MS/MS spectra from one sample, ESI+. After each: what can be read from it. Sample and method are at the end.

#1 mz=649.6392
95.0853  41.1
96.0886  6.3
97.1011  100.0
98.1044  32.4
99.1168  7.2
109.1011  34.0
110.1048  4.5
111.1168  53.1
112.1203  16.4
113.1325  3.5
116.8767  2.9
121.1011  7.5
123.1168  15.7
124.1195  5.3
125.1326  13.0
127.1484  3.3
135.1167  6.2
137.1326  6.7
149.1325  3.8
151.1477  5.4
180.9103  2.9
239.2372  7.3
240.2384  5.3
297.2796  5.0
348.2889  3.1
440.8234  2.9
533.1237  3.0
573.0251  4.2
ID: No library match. Formula candidates: C45H81N2+ (66% of fragment height). By mass alone: 151.1477 C11H19+, 137.1326 C10H17+, 135.1167 C10H15+, 125.1326 C9H17+, 123.1168 C9H15+, 121.1011 C9H13+, 111.1168 C8H15+, 109.1011 C8H13+, 99.1168 C7H15+, 97.1011 C7H13+, 95.0853 C7H11+. RT = 74.2 min

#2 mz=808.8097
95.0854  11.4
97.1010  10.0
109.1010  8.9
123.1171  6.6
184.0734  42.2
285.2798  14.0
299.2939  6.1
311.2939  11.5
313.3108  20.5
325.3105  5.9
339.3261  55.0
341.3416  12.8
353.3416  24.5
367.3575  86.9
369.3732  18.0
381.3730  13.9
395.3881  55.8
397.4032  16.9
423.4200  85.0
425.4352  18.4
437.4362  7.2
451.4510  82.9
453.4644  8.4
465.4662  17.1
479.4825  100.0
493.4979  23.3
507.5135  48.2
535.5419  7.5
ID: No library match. Formula: undetermined. By mass alone: 123.1171 C9H15+, 109.1010 C8H13+, 97.1010 C7H13+, 95.0854 C7H11+. RT = 73.8 min

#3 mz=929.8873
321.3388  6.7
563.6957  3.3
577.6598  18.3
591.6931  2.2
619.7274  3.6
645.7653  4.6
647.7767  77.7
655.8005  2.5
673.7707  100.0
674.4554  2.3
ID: Best ion formula, uncertain: C61H117O5+. This scan alone may not settle the call. RT = 74.1 min

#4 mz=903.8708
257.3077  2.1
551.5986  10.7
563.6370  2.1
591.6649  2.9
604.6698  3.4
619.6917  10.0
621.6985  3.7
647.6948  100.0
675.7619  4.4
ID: Best ion formula, uncertain: C59H115O5+. This scan alone may not settle the call. RT = 74.1 min

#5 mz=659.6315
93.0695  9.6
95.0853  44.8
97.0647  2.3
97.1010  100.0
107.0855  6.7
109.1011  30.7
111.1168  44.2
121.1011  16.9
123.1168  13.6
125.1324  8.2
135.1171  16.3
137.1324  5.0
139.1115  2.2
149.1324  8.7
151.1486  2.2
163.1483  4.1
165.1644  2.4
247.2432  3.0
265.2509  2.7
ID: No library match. Formula candidates: C44H83O3+ (98% of fragment height). If C44H83O3+: fragments: 163.1483 C12H19+, 149.1324 C11H17+, 137.1324 C10H17+, 135.1171 C10H15+, 125.1324 C9H17+, 123.1168 C9H15+, 121.1011 C9H13+, 111.1168 C8H15+, 109.1011 C8H13+, 107.0855 C8H11+, 97.1010 C7H13+, 95.0853 C7H11+, 93.0695 C7H9+. RT = 73.9 min

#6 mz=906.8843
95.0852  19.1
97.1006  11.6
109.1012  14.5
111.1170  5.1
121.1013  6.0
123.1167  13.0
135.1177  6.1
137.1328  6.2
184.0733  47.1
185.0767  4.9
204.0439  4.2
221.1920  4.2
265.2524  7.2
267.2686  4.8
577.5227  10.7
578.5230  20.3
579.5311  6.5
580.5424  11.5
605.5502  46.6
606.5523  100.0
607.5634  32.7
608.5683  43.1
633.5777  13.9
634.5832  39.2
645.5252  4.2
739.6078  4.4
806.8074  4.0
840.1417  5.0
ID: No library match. Formula: undetermined. By mass alone: 137.1328 C10H17+, 123.1167 C9H15+, 121.1013 C9H13+, 111.1170 C8H15+, 109.1012 C8H13+, 97.1006 C7H13+, 95.0852 C7H11+. RT = 74.0 min

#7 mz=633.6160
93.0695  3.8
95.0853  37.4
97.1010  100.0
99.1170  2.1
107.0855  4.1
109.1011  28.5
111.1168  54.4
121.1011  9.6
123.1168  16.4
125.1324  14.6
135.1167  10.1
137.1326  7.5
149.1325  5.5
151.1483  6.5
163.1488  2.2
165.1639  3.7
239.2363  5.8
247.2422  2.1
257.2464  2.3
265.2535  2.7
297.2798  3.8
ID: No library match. Formula candidates: C42H81O3+ (98% of fragment height). The first would be C42H80O3 as [M+H]+. If C42H81O3+: peaks explained: 239.2363 C16H31O+, 151.1483 C11H19+, 149.1325 C11H17+, 137.1326 C10H17+, 135.1167 C10H15+, 125.1324 C9H17+, 123.1168 C9H15+, 121.1011 C9H13+, 111.1168 C8H15+, 109.1011 C8H13+, 107.0855 C8H11+, 97.1010 C7H13+, 95.0853 C7H11+. RT = 73.8 min

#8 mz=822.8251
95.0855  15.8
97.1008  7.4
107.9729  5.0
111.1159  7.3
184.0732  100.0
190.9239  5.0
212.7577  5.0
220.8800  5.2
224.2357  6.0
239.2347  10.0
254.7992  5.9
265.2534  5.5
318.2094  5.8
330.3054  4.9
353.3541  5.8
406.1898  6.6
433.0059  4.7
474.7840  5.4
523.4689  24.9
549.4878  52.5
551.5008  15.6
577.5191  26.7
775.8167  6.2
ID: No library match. Formula: undetermined. By mass alone: 97.1008 C7H13+, 95.0855 C7H11+. RT = 74.1 min

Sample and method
Sample origin: Homo sapiens
Acquired on: LTQ Orbitrap Velos
Sample metadata: material: Calu-3 2B4 cells; time: 3 hours; method: lipidomics, positive mode; treatment: MERS-CoV delta4b mutant infection
Study: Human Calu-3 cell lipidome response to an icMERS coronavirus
Keywords: omics, lipidomics, MERS-CoV, CoronaMassKB
Repository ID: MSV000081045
